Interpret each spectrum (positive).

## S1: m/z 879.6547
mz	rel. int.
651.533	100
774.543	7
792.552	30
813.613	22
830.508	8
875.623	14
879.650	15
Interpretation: Ion formula probably C50H92N2O8P+. This ion alone may not settle the call. Estimated probability 0.56. It comes off at 6.8 min.
Annotated peaks: m/z 879.650 C50H92N2O8P+ (precursor); m/z 792.552 C45H79NO8P+ (loss of C5H13N)

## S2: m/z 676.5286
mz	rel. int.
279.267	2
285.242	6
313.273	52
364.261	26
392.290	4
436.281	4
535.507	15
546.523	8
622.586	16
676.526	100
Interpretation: Tentatively the lipid PE O-32:1 (C37H74NO7P, [M+H]+). Estimated probability 0.61. It comes off at 7.0 min.
Annotated peaks: m/z 676.526 C37H75NO7P+ (precursor); m/z 546.523 C36H68NO2+ (loss of CH7O5P); m/z 535.507 C35H67O3+ (loss of C2H8NO4P); m/z 436.281 C21H43NO6P+; m/z 364.261 C18H39NO4P+; m/z 313.273 C19H37O3+; m/z 285.242 C17H33O3+; m/z 279.267 C19H35O+

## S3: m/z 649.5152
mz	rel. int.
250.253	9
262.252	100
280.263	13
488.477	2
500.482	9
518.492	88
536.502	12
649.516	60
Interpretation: Ion formula probably C38H69N2O6+. Estimated probability 0.71. It comes off at 6.3 min.
Annotated peaks: m/z 649.516 C38H69N2O6+ (precursor); m/z 536.502 C34H66NO3+ (loss of C4H3NO3); m/z 518.492 C34H64NO2+ (loss of C4H5NO4); m/z 500.482 C34H62NO+ (loss of C4H7NO5); m/z 280.263 C18H34NO+; m/z 262.252 C18H32N+; m/z 250.253 C17H32N+

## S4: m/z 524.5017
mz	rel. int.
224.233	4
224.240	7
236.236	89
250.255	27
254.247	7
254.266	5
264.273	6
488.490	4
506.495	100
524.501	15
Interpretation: Tentative formulas, best first: C33H66NO3+ 0.75. The first would be C33H65NO3 as [M+H]+. If C33H66NO3+: assigned ions: 506.495 C33H64NO2+, 254.247 C16H32NO+, 236.236 C16H30N+. It comes off at 6.5 min.

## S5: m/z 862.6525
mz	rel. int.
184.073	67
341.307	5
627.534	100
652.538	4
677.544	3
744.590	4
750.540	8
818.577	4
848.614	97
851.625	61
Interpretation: Tentatively the lipid PS 41:0 (C47H92NO10P, [M+H]+). Estimated probability 0.56. It comes off at 6.9 min.
Annotated peaks: m/z 744.590 C42H83NO7P+ (loss of C5H10O3); m/z 184.073 C5H15NO4P+

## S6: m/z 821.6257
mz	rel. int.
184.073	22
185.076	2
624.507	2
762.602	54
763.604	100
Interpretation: Tentatively the lipid PC O-40:6 (C48H86NO7P, [M+H]+). The selected precursor is its M+1 isotope peak. Estimated probability 0.65. It comes off at 7.1 min.

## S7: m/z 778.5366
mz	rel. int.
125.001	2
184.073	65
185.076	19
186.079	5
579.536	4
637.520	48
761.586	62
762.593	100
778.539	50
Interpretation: Ion formula probably C44H77NO8P+. Much of the strong signal is not assigned to this ion. It comes off at 6.6 min.

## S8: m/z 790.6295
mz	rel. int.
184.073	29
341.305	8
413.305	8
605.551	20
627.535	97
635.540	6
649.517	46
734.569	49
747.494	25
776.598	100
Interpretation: Ion formula probably C44H89NO8P+. Estimated probability 0.59. It comes off at 6.9 min.
Annotated peaks: m/z 734.569 C40H81NO8P+ (loss of C4H8); m/z 649.517 C36H74O7P+ (loss of C8H15NO); m/z 635.540 C36H76O6P+ (loss of C8H13NO2); m/z 627.535 C41H71O4+ (loss of C3H18NO4P); m/z 605.551 C39H73O4+ (loss of C5H16NO4P); m/z 413.305 C27H41O3+; m/z 341.305 C21H41O3+; m/z 184.073 C5H15NO4P+

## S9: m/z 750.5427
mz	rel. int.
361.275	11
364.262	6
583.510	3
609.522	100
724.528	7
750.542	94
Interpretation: Ion formula C43H77NO7P+; adduct and structure open. It comes off at 6.6 min.

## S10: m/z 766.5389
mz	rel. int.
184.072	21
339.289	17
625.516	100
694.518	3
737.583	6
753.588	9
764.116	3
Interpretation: Ion formula C43H77NO8P+; adduct and structure open. It comes off at 6.4 min.

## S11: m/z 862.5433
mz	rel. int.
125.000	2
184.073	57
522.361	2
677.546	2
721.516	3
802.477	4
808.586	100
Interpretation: Ion formula probably C44H81NO13P+. It comes off at 6.3 min.

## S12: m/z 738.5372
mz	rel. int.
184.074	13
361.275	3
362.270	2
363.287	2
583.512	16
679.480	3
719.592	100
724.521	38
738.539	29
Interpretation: Ion formula probably C40H78NNaO7P+. This ion alone may not settle the call. Much of the strong signal is not assigned to this ion. It comes off at 6.4 min.

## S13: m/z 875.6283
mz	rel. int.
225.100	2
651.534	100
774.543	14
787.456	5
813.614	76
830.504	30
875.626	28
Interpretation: Ion formula probably C50H88N2O8P+. Estimated probability 0.59. It comes off at 6.8 min.
Annotated peaks: m/z 875.626 C50H88N2O8P+ (precursor); m/z 774.543 C45H77NO7P+ (loss of C5H11NO)

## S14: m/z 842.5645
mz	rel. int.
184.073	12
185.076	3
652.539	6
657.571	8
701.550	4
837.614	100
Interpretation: Ion formula probably C47H82NNaO8P+. This ion alone may not settle the call. Much of the strong signal is not assigned to this ion. It comes off at 6.7 min.

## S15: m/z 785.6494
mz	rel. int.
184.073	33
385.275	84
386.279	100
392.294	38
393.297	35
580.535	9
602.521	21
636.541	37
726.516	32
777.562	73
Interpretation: Ion formula probably C45H90N2O6P+. This scan alone may not settle the call. It comes off at 7.1 min.

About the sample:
Sample origin: Mus musculus
Sample metadata: genotype: Abca1/Abcg1 double knockout, rod specific; time: 1 year old; material: retinal tissue
Title: Metabolomics Workbench ST000682 - GNPS - Retinal tissue knockout to study efflux of cholesterol (AGCA1/G1 double KO - TY and LysM cre) - part II
